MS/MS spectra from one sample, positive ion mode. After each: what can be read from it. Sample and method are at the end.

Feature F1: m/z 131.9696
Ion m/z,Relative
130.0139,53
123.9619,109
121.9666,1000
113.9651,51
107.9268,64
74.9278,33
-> Likely inorganic or metal-containing ion. Estimated probability 0.80. Eluted at 359 s.

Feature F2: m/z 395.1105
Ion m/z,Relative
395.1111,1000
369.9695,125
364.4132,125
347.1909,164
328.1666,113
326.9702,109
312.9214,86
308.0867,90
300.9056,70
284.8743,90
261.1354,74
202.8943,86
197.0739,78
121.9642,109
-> Ion formula C20H20NaO7+; adduct and structure open. This scan alone may not settle the call. Eluted at 291 s.

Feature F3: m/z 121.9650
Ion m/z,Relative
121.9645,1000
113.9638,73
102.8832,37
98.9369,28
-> Likely inorganic or metal-containing ion. This scan alone may not settle the call. Estimated probability 0.74. Eluted at 364 s.

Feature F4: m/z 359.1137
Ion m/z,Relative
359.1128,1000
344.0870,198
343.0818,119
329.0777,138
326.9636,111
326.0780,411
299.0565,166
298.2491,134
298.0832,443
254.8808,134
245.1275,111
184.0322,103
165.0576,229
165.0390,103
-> C19H19O7+; most likely C19H18O7 as [M+H]+. No structure assigned. Eluted at 241 s.

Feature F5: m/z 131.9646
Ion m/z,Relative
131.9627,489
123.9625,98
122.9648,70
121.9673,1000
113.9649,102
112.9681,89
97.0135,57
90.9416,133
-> Likely inorganic or metal-containing ion. This scan alone may not settle the call. Estimated probability 0.59. Eluted at 360 s.

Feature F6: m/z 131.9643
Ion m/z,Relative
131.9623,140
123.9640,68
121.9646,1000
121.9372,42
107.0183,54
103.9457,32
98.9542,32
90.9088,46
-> Likely inorganic or metal-containing ion. Estimated probability 0.80. Eluted at 392 s.

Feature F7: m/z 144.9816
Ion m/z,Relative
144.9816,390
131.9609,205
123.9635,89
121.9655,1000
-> Likely inorganic or metal-containing ion. Estimated probability 0.80. Eluted at 346 s.

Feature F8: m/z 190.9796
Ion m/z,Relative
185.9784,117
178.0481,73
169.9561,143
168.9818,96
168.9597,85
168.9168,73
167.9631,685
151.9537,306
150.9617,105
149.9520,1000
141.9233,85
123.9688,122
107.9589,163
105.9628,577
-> Likely inorganic or metal-containing ion. Estimated probability 0.80. Eluted at 372 s.

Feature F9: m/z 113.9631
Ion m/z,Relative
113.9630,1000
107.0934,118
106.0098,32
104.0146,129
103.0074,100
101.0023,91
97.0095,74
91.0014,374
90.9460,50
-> Likely inorganic or metal-containing ion. This scan alone may not settle the call. Estimated probability 0.67. Eluted at 387 s.

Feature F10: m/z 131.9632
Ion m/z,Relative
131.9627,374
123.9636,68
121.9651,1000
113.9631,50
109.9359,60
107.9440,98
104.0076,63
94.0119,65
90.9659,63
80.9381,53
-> Likely inorganic or metal-containing ion. This scan alone may not settle the call. Estimated probability 0.77. Eluted at 357 s.

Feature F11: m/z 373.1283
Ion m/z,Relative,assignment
373.1288,1000,precursor
358.1005,32,
357.0938,24,C19H17O7+ loss of CH4
350.9229,14,
344.0818,38,
343.0822,228,C18H15O7+ loss of C2H6
328.0565,23,
327.0508,16,
315.0987,38,
314.0370,18,
299.0540,14,C16H11O6+ loss of C4H10O
255.0188,15,
181.0138,20,C8H5O5+
153.0164,17,C7H5O4+
-> C20H21O7+; most likely C20H20O7 as [M+H]+. No structure assigned. Estimated probability 0.81. Eluted at 269 s.

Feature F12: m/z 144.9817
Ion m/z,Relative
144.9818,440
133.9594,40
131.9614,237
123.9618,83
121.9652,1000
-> Likely inorganic or metal-containing ion. Estimated probability 0.80. Eluted at 295 s.

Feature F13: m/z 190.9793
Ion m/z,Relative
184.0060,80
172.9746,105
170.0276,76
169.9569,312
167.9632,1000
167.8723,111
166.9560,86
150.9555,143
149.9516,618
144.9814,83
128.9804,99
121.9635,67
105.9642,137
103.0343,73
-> Likely inorganic or metal-containing ion. Estimated probability 0.80. Eluted at 301 s.

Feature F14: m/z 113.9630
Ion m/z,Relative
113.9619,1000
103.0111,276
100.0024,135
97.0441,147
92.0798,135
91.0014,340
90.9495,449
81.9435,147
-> Likely inorganic or metal-containing ion. This scan alone may not settle the call. Estimated probability 0.66. Eluted at 321 s.

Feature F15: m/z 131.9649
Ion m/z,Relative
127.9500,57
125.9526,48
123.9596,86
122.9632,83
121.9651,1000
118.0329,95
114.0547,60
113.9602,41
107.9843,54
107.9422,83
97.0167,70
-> Likely inorganic or metal-containing ion. This scan alone may not settle the call. Estimated probability 0.73. Eluted at 306 s.

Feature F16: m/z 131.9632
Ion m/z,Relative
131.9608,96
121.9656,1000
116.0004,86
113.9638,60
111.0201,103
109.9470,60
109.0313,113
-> Likely inorganic or metal-containing ion. Estimated probability 0.80. Eluted at 271 s.

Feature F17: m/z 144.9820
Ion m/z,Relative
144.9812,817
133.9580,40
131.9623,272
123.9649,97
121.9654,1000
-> Likely inorganic or metal-containing ion. Estimated probability 0.80. Eluted at 259 s.

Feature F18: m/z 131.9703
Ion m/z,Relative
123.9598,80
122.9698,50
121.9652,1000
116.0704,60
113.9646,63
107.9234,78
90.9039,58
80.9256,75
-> Likely inorganic or metal-containing ion. Estimated probability 0.80. Eluted at 328 s.

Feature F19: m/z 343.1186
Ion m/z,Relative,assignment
343.1185,1000,precursor
330.0764,41,
329.1030,27,C18H17O6+ loss of CH2
328.0901,32,
322.1552,22,
321.8802,38,
314.0723,43,
313.0708,331,C17H13O6+ loss of C2H6
312.0627,50,
284.0640,29,
241.0403,24,
181.0121,29,C8H5O5+
135.0430,24,C8H7O2+
133.0731,24,
-> C19H19O6+; most likely C19H18O6 as [M+H]+. No structure assigned. Estimated probability 0.81. Eluted at 293 s.

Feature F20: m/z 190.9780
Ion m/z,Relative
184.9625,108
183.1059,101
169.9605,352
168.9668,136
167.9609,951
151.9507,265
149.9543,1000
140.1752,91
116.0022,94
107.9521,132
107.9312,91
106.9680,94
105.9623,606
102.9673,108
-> Likely inorganic or metal-containing ion. Estimated probability 0.80. Eluted at 339 s.

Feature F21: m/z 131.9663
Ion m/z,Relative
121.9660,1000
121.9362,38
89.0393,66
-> Likely inorganic or metal-containing ion. This scan alone may not settle the call. Estimated probability 0.65. Eluted at 327 s.

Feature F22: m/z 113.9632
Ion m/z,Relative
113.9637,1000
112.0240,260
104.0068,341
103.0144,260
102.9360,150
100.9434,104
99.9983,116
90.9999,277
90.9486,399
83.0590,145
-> Likely inorganic or metal-containing ion. This scan alone may not settle the call. Estimated probability 0.68. Eluted at 287 s.

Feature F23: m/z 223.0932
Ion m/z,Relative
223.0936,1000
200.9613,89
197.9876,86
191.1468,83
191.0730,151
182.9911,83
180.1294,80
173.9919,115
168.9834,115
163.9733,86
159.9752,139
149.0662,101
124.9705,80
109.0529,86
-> Ion formula C10H16NaO4+; adduct and structure open. This ion alone may not settle the call. Eluted at 275 s.

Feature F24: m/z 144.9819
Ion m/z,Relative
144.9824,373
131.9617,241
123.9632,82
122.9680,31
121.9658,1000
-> Likely inorganic or metal-containing ion. Estimated probability 0.80. Eluted at 393 s.

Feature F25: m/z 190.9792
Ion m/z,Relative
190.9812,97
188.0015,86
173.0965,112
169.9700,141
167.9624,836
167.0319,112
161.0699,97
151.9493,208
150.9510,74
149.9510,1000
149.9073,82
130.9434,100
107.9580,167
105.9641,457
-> Likely inorganic or metal-containing ion. Estimated probability 0.80. Eluted at 258 s.

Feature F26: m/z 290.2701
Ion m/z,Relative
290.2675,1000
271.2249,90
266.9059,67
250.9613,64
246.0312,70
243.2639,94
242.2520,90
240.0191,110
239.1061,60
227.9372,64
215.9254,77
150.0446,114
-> Best ion formula, uncertain: C16H36NO3+. This scan alone may not settle the call. Eluted at 330 s.

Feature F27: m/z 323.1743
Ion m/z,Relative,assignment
323.1721,742,precursor
316.1028,92,
315.1532,85,
283.0637,104,
278.9055,81,
225.9055,150,
217.9901,92,
190.9761,173,
164.0463,77,
162.1355,146,
161.1587,204,
161.1321,1000,C12H17+
159.0064,104,
131.0849,185,C10H11+
-> C20H23N2O2+; most likely C20H22N2O2 as [M+H]+. No structure assigned. This scan alone may not settle the call. Estimated probability 0.75. Eluted at 403 s.
Candidates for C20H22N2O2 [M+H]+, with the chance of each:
  4-[2-(4-tert-butylphenyl)ethoxy]-1H-quinazolin-2-one, CC(C)(C)c1ccc(CCOc2nc(=O)[nH]c3ccccc23)cc1 0.16
  N-[2-(4-tert-butylphenyl)ethyl]-2-cyano-4-hydroxybenzamide, CC(C)(C)c1ccc(CCNC(=O)c2ccc(O)cc2C#N)cc1 0.04
  not listed 0.80

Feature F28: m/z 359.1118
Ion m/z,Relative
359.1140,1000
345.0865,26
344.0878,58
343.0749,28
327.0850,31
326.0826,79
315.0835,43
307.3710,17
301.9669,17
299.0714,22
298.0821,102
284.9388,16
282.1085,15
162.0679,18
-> C19H19O7+; most likely C19H18O7 as [M+H]+. No structure assigned. Eluted at 338 s.

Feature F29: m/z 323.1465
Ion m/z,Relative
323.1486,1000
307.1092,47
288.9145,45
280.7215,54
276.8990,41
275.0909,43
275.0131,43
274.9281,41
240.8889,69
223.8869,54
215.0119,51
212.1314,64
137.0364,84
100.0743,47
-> Ion formula C15H24NaO6+; adduct and structure open. This ion alone may not settle the call. Eluted at 351 s.

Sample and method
Source: Citrus sinensis
Instrument: maXis 4G
Preparation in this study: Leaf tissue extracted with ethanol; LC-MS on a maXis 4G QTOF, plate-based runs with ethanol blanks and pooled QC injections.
Strain: Valencia orange
Extract: ethanol
Material: leaf
Project: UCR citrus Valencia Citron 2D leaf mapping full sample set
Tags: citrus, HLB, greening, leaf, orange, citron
